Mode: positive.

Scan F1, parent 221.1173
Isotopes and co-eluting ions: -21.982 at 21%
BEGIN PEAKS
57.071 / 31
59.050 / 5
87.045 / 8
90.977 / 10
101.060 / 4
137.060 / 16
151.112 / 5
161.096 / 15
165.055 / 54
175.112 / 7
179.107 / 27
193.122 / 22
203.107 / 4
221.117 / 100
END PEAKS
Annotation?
C13H17O3+; most likely C13H16O3 as [M+H]+. No structure assigned. Retention time: 3.5 min. Collision energy 30.
Peaks: 57.071: C4H9+ (C9H8O3 lost); 59.050: C3H7O+ (C10H10O2 lost); 87.045: C4H7O2+ (C9H10O lost); 101.060: C5H9O2+ (C8H8O lost); 137.060: C8H9O2+ (C5H8O lost); 151.112: C10H15O+ (C3H2O2 lost); 161.096: C11H13O+ (C2H4O2 lost); 165.055: C9H9O3+ (C4H8 lost); 175.112: C12H15O+ (CH2O2 lost); 179.107: C11H15O2+ (C2H2O lost); 193.122: C12H17O2+ (CO lost); 203.107: C13H15O2+ (H2O lost); 221.117: precursor

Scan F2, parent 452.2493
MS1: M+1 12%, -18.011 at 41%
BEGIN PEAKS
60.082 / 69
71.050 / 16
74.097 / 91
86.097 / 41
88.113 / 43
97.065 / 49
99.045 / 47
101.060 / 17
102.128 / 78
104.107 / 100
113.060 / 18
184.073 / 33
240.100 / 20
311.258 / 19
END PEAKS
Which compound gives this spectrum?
Tentative formulas, best first: C20H38NO10+, score 0.82. Assuming C20H38NO10+: main product ions: 311.258 C19H35O3+, 113.060 C6H9O2+, 101.060 C5H9O2+, 99.045 C5H7O2+, 97.065 C6H9O+, 71.050 C4H7O+. Retention time: 3.7 min. Collision energy 30.

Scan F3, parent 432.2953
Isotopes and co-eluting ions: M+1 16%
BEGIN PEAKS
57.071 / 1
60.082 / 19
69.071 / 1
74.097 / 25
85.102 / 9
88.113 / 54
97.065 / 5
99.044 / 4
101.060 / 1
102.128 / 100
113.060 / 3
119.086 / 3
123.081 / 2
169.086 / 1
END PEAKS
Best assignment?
Tentative composition C22H42NO7+. Retention time: 3.5 min. Collision energy 30.
Peaks: 85.102: C6H13+; 97.065: C6H9O+; 99.044: C5H7O2+

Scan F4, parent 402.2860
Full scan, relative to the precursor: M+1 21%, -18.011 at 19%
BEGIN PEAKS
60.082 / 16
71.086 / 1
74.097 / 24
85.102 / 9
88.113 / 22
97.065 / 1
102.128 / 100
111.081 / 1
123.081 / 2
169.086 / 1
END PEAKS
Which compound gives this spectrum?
Tentative composition C21H40NO6+. Retention time: 3.5 min. Collision energy 30.
Peaks: 60.082: C3H10N+; 74.097: C4H12N+; 85.102: C6H13+; 88.113: C5H14N+; 102.128: C6H16N+

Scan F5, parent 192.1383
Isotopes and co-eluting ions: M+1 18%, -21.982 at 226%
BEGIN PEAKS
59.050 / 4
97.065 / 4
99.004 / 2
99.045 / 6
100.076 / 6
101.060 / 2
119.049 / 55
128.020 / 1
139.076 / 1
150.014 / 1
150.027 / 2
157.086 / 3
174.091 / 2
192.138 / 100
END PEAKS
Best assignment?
Likely DEET, CCN(CC)C(=O)c1cccc(C)c1 (C12H17NO, [M+H]+). Class: Benzene and substituted derivatives. Retention time: 3.7 min. Collision energy 30.
Peaks: 59.050: C3H7O+ (C9H11N lost); 97.065: C6H9O+ (C6H9N lost); 100.076: C5H10NO+ from *C(=O)N(CC)CC; 119.049: C8H7O+ from *C(=O)c1cccc(C)c1; 192.138: precursor
Chance of each structure for C12H17NO [M+H]+: DEET, CCN(CC)C(=O)c1cccc(C)c1 (76%); N,N-diethyl-4-methylbenzamide, CCN(CC)C(=O)c1ccc(C)cc1 (4%); none of these (20%)

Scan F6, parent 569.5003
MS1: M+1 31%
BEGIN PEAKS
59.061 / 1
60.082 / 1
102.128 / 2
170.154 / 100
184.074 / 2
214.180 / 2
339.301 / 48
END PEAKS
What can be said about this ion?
Tentative formulas, best first: C32H65N4O4+, score 0.81. Top candidate: [M+H]+ of C32H64N4O4. Assuming C32H65N4O4+: main product ions: 339.301 C20H39N2O2+, 170.154 C10H20NO+. Retention time: 3.7 min. Collision energy 30.

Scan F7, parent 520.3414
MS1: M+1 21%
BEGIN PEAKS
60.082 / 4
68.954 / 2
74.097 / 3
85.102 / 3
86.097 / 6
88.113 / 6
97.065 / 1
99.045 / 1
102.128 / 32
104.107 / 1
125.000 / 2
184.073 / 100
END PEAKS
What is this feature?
C26H51NO7P+; most likely C26H50NO7P as [M+H]+. No structure assigned. Class: Glycerophospholipids. Retention time: 3.5 min. Collision energy 30.
Peaks: 60.082: C3H10N+; 86.097: C5H12N+; 88.113: C5H14N+; 102.128: C6H16N+; 184.073: C5H15NO4P+

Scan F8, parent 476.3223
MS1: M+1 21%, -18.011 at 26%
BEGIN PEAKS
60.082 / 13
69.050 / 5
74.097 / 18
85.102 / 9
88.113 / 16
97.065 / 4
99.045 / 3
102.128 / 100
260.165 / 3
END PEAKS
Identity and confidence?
Small ions: 102.128 C6H16N+, 88.113 C5H14N+, 85.102 C6H13+, 74.097 C4H12N+, 60.082 C3H10N+. Tentative formulas, best first: C24H46NO8+, score 0.89. Retention time: 3.7 min. Collision energy 30.

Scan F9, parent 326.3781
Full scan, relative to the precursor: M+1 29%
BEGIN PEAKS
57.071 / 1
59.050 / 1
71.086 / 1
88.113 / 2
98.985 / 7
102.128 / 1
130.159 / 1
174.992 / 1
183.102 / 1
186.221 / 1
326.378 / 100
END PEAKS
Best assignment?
Tentative composition C22H48N+. Retention time: 3.7 min. Collision energy 30.

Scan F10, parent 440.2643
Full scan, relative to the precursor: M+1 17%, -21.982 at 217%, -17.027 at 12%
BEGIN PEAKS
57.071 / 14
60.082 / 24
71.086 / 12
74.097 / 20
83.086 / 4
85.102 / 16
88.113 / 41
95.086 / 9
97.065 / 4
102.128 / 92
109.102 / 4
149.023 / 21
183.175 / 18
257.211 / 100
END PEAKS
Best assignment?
Small ions: 102.128 C6H16N+, 95.086 C7H11+, 88.113 C5H14N+, 85.102 C6H13+, 74.097 C4H12N+, 71.086 C5H11+, 60.082 C3H10N+. Retention time: 3.6 min. Collision energy 30.

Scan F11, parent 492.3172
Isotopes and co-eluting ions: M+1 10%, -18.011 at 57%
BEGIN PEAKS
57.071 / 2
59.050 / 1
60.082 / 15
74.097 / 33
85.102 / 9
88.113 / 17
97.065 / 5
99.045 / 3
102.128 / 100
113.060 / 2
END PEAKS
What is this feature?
Tentative formulas, best first: C24H46NO9+, score 0.89. Assuming C24H46NO9+: fragment formulas: 97.065 C6H9O+, 85.102 C6H13+. Retention time: 3.7 min. Collision energy 30.

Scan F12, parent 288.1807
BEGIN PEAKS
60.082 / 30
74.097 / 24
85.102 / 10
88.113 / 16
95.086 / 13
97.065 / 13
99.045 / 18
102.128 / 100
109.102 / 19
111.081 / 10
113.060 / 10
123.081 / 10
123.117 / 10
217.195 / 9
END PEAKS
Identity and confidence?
Tentative composition C14H26NO5+. The spectrum may be mixed. Retention time: 3.4 min. Collision energy 30.
Peaks: 85.102: C6H13+; 95.086: C7H11+ (C7H15NO5 lost); 97.065: C6H9O+ (C8H17NO4 lost); 99.045: C5H7O2+ (C9H19NO3 lost); 109.102: C8H13+ (C6H13NO5 lost); 111.081: C7H11O+ (C7H15NO4 lost); 113.060: C6H9O2+ (C8H17NO3 lost); 123.081: C8H11O+ (C6H15NO4 lost); 123.117: C9H15+ (C5H11NO5 lost)

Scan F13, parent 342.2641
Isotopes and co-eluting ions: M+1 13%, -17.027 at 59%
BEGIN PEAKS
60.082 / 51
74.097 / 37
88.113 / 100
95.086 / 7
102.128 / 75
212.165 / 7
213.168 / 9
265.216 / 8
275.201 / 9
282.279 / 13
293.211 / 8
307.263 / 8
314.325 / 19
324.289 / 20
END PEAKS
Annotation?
Tentative composition C19H36NO4+. Retention time: 3.3 min. Collision energy 30.
Peaks: 60.082: C3H10N+; 74.097: C4H12N+; 88.113: C5H14N+; 95.086: C7H11+; 102.128: C6H16N+; 212.165: C12H22NO2+ (C7H14O2 lost); 265.216: C17H29O2+ (C2H7NO2 lost); 275.201: C18H27O2+ (CH9NO2 lost); 293.211: C18H29O3+ (CH7NO lost)

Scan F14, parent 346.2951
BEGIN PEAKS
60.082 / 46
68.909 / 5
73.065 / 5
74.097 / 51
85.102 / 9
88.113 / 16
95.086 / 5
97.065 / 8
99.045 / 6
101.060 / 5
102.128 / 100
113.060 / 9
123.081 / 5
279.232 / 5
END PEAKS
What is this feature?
Tentative composition C19H40NO4+. The spectrum may be mixed. Retention time: 3.6 min. Collision energy 30.
Peaks: 73.065: C4H9O+; 85.102: C6H13+; 95.086: C7H11+; 97.065: C6H9O+; 99.045: C5H7O2+; 101.060: C5H9O2+; 113.060: C6H9O2+; 123.081: C8H11O+; 279.232: C18H31O2+ (CH9NO2 lost)

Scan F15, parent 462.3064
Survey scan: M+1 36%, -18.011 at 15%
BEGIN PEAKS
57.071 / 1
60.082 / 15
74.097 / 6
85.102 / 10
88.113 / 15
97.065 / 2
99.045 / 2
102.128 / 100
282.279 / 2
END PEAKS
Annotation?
Small ions: 102.128 C6H16N+, 88.113 C5H14N+, 85.102 C6H13+, 74.097 C4H12N+. Tentative formulas, best first: C23H44NO8+, score 0.84. Retention time: 3.4 min. Collision energy 30.

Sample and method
Species: Homo sapiens
Acquired on: Thermo Q Exactive Orbitrap
Study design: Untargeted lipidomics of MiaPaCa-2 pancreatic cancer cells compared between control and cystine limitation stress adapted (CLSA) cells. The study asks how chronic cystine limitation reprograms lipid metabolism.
This injection: strain: MiaPaCa-2; material: pancreatic cancer cells; extract: methanol/MTBE/water lipid extraction (upper MTBE phase); chromatography: Reversed phase; Cadenza CD-C18 HPLC column (3.0 μm) 2.0 mm i.d. x 150 mm length (Imtakt, CD025)
Study: The effects of cystine limitation stress adaptation (CLSA) to lipidomics changes in pancreatic cancer cells
Repository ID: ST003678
